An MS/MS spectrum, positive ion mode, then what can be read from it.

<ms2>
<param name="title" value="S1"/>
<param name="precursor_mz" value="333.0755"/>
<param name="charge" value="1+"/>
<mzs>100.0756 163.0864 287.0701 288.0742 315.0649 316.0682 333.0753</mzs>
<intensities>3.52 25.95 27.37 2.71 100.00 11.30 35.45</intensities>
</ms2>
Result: Ion C20H13O5+, likely [M+H]+ of C20H12O5; structure open. Confidence 0.87. Elutes at 4.0 min.
Annotated peaks: 287.0701 C19H11O3+; 315.0649 C20H11O4+; 333.0753 C20H13O5+ precursor
Candidates for C20H12O5 [M+H]+, with the chance of each: 1,4,9-trihydroxy-1,2-dihydroperylene-3,10-dione, O=c1ccc2c3c(c4ccc(O)c5c(=O)ccc2c45)C(O)CC(O)=c13, p=0.07; O=C1C=CC2=C3c4cccc(O)c4C(=O)C(O)C3c3ccc(O)c1c32 (in silico), p=0.03; something else, p=0.90

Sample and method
Organism: Alternaria
Acquired on: Q Exactive
This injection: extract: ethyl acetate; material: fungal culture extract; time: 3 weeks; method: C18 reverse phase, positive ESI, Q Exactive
Title: Chemical and Genetic Fungal Diversity
MassIVE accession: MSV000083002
